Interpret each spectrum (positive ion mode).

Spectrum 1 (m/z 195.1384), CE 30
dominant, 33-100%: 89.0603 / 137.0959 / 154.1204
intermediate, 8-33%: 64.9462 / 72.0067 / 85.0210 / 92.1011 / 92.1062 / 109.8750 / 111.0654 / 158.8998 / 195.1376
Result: Composition C12H19O2+; not identified further. This scan alone may not settle the call. Some main peaks are unassigned, so the spectrum may be mixed. The spectrum may be mixed. Observed at 0.9 min.

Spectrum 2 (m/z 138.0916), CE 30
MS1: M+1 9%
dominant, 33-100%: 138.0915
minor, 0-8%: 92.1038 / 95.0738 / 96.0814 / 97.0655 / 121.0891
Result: Composition C8H12NO+; not identified further. (p = 0.97). Observed at 0.9 min.
Peak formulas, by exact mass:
96.0814: C6H10N+
97.0655: C6H9O+
121.0891: C8H11N+•
138.0915: C8H12NO+ (precursor)

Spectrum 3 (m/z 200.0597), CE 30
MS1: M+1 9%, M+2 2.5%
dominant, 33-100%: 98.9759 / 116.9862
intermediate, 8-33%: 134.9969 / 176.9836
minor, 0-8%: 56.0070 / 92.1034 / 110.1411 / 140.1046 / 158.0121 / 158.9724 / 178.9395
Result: Probably not a sample metabolite as such: calcium adduct ion, CaC7H14NO3+. (p = 0.78). Observed at 0.8 min.

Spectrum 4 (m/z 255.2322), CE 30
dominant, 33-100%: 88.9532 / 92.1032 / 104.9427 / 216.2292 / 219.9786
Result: Tentative composition C16H31O2+. Some main peaks are unassigned, so the spectrum may be mixed. The spectrum may be mixed. Observed at 0.9 min.

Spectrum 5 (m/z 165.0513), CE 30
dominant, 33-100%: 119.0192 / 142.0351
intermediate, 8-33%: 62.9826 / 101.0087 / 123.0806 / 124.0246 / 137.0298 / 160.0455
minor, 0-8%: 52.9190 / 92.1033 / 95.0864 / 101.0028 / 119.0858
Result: Probably not a sample metabolite as such: magnesium adduct ion, MgC6H9N2O2+. (p = 0.68) The spectrum may be mixed. Observed at 0.9 min.

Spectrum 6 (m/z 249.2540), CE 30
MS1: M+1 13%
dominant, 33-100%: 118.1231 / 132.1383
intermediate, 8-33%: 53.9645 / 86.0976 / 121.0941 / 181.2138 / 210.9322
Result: Fragments with one fitting formula: 132.1383 C7H18NO+, 118.1231 C6H16NO+. Observed at 0.9 min.

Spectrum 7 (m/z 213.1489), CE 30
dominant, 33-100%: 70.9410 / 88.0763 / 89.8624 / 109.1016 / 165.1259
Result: Composition C12H21O3+; not identified further. This scan alone may not settle the call. Some main peaks are unassigned, so the spectrum may be mixed. The spectrum may be mixed. Observed at 1.0 min.

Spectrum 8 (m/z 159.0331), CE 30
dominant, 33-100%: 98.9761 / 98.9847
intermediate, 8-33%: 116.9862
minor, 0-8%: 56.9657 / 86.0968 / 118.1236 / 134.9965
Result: Likely inorganic or metal-containing ion. (p = 0.80) The spectrum may be mixed. Observed at 0.9 min.

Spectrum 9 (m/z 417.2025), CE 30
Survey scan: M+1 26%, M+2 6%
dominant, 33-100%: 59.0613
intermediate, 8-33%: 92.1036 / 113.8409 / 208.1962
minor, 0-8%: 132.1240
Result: Tentative composition C22H29N2O6+. Another ion of the same compound would help confirm this. (p = 0.90). Observed at 0.9 min.
Peak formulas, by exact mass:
59.0613: C2H7N2+

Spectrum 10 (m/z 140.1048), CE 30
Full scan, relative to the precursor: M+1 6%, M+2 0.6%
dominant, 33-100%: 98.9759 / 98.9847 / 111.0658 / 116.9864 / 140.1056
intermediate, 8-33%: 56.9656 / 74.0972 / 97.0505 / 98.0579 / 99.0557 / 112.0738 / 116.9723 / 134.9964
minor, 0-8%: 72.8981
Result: Mass differences fit C2H4 to 112.0738, C3H6 to 98.0579. Fragments with one fitting formula: 74.0972 C4H12N+. Observed at 0.9 min.

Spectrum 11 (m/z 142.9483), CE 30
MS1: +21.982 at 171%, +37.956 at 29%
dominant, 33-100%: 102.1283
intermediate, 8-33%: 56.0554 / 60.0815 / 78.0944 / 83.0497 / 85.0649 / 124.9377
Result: Mass differences fit H2O to 124.9377. Observed at 0.9 min.

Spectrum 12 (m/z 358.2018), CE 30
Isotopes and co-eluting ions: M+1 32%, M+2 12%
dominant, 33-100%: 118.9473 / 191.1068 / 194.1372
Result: Tentative composition C21H28NO4+. (p = 0.74). Observed at 0.9 min.
Peak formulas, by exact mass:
191.1068: C12H15O2+

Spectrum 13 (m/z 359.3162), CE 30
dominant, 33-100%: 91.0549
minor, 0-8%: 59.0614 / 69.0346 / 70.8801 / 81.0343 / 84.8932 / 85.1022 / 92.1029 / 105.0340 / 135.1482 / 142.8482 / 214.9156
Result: Ranked ion formulas (unconfirmed): C21H43O4+ 0.90; C22H39N4+ 0.10. The first would be C21H42O4 as [M+H]+. Assuming C21H43O4+: fragments: 91.0549 C7H7+, 69.0346 C4H5O+. The spectrum may be mixed. Observed at 1.0 min.

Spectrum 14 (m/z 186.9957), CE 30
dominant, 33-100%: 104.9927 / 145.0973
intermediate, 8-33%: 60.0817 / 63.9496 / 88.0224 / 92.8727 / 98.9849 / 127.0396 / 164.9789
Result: No annotation. The spectrum may be mixed. Observed at 0.9 min.

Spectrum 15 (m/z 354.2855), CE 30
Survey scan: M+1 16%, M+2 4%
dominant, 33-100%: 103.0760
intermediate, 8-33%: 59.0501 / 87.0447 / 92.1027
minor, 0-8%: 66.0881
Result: Tentative composition C17H40NO6+. Likely class: Organooxygen compounds. This scan alone may not settle the call. (p = 0.69). Observed at 0.9 min.
Peak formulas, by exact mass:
59.0501: C3H7O+
87.0447: C4H7O2+
103.0760: C5H11O2+
Candidates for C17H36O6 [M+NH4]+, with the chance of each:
14% CCCCCCOCCOCCOCCOCCOCCOC
86% not listed

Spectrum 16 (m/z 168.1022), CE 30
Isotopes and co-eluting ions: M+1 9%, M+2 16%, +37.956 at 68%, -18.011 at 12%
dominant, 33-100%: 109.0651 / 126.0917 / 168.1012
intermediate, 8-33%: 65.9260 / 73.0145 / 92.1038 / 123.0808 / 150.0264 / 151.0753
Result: Mass differences fit C2H2O to 126.0917, CH3NO to 123.0808. Ranked ion formulas (unconfirmed): C9H14NO2+ 0.84. The first would be C9H13NO2 as [M+H]+. Assuming C9H14NO2+: fragments: 151.0753 C9H11O2+, 126.0917 C7H12NO+, 123.0808 C8H11O+, 109.0651 C7H9O+. Observed at 0.9 min.

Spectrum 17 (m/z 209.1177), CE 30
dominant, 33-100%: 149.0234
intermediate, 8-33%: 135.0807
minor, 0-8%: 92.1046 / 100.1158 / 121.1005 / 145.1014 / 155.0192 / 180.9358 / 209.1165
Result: Tentative composition C12H17O3+. May be an in-source fragment. Some main peaks are unassigned, so the spectrum may be mixed. The spectrum may be mixed. Observed at 1.0 min.

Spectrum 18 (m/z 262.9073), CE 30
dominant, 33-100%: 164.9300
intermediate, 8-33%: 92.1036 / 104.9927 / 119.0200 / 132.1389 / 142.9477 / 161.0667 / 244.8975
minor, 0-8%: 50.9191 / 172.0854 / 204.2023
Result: Likely inorganic or metal-containing ion. This scan alone may not settle the call. (p = 0.78) The spectrum may be mixed. Observed at 0.8 min.

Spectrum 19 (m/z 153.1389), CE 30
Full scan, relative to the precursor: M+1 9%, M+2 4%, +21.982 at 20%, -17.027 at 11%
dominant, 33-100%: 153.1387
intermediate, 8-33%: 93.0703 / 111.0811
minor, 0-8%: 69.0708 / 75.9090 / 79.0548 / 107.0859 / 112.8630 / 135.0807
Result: Tentative composition C9H17N2+. This scan alone may not settle the call. Observed at 0.9 min.

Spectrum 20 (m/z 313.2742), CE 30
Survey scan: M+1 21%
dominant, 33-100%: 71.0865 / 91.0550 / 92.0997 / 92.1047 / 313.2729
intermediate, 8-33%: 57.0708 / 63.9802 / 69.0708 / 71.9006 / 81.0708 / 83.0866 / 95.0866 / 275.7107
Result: Fragments with one fitting formula: 95.0866 C7H11+, 91.0550 C7H7+, 83.0866 C6H11+, 81.0708 C6H9+, 71.0865 C5H11+, 69.0708 C5H9+, 57.0708 C4H9+. Possible markers: 91.0550 (benzyl or tropylium). Observed at 0.9 min.

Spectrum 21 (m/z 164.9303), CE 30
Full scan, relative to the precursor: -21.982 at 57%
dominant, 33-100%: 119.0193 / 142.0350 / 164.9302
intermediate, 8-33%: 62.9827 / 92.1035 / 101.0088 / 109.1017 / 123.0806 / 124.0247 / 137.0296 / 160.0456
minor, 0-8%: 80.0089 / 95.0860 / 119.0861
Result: Not annotated. Observed at 0.9 min.

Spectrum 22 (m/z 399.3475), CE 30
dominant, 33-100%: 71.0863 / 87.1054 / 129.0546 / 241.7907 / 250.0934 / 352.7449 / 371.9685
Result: Ion C24H47O4+, likely [M+H]+ of C24H46O4; structure open. Some main peaks are unassigned, so the spectrum may be mixed. The spectrum may be mixed. Observed at 0.9 min.

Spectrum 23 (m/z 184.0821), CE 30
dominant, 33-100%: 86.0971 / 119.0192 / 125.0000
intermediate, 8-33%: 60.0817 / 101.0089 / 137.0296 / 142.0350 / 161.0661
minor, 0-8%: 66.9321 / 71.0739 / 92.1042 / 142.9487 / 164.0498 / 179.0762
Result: Unassigned. The spectrum may be mixed. Observed at 0.8 min.

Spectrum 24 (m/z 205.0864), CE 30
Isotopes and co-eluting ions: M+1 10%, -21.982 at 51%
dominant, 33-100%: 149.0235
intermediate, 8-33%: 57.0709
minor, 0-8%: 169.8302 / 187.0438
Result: Tentative composition C12H13O3+. (p = 0.76). Observed at 0.9 min.
Peak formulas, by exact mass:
57.0709: C4H9+
149.0235: C8H5O3+
Candidates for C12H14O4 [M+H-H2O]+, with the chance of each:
30% Diethyl phthalate, CCOC(=O)c1ccccc1C(=O)OCC
5% Monobutyl phthalate, CCCCOC(=O)c1ccccc1C(=O)O
65% not listed

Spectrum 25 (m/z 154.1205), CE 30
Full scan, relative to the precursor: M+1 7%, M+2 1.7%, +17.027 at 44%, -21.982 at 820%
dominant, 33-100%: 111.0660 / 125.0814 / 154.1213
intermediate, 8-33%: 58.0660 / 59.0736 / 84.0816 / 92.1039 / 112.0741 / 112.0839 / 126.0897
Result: Tentative composition C7H17NNaO+. This scan alone may not settle the call. (p = 0.71). Observed at 0.9 min.
Peak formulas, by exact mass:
58.0660: C3H8N+
84.0816: C5H10N+
112.0741: C4H11NNaO+
126.0897: C5H13NNaO+
154.1213: C7H17NNaO+ (precursor)
Candidates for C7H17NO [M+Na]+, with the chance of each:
18% N,N-diethylpropan-2-amine oxide, CC[N+]([O-])(CC)C(C)C
5% N,N-diethylpropan-1-amine oxide, CCC[N+]([O-])(CC)CC (in silico)
77% not listed

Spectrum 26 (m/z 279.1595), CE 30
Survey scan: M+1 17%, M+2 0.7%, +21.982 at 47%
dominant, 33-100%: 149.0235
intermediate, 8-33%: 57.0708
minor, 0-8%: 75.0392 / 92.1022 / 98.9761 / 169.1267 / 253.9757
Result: Tentatively MEHP, CCCCC(CC)COC(=O)c1ccccc1C(=O)O (C16H22O4, [M+H]+). Likely class: Benzene and substituted derivatives. (p = 0.53). Observed at 0.9 min.
Peak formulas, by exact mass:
57.0708: C4H9+
149.0235: C8H5O3+
Candidates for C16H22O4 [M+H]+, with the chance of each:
53% MEHP, CCCCC(CC)COC(=O)c1ccccc1C(=O)O
8% Dibutyl phthalate, CCCCOC(=O)c1ccccc1C(=O)OCCCC
6% Octyl hydrogen phthalate, CCCCCCCCOC(=O)c1ccccc1C(=O)O
4% Diisobutyl phthalate, CC(C)COC(=O)c1ccccc1C(=O)OCC(C)C
29% not listed

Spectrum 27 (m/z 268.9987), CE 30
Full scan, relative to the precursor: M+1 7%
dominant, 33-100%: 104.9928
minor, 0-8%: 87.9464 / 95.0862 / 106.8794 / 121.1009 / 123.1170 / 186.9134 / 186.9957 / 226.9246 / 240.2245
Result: Probably not a sample metabolite as such: salt cluster ion, C6H9O6Na4+. (p = 0.97). Observed at 0.8 min.

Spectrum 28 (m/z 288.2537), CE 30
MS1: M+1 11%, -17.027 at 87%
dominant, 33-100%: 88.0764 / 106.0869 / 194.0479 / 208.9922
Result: [M+H]+ of C16H33NO3; a weak lead is Lauryl diethanolamide, CCCCCCCCCCCC(=O)N(CCO)CCO or something close to it. (p = 0.63). Observed at 0.9 min.
Peak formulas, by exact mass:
88.0764: C4H10NO+
106.0869: C4H12NO2+
Candidates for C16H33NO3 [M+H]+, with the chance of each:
48% Lauryl diethanolamide, CCCCCCCCCCCC(=O)N(CCO)CCO
52% not listed

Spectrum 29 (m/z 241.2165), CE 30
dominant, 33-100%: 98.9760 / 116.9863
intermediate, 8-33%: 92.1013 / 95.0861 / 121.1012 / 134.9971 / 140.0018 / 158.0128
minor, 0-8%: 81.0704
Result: Tentative composition C15H29O2+. The call may need more than this one scan. Some main peaks are unassigned, so the spectrum may be mixed. The spectrum may be mixed. Observed at 0.8 min.

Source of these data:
Organism or sample type: Homo sapiens
Acquired on: Thermo Q Exactive Orbitrap
Extract: methanol
Material: melanoma cells
Method: positive ion mode, C18 reversed phase
Strain: A375
Sample: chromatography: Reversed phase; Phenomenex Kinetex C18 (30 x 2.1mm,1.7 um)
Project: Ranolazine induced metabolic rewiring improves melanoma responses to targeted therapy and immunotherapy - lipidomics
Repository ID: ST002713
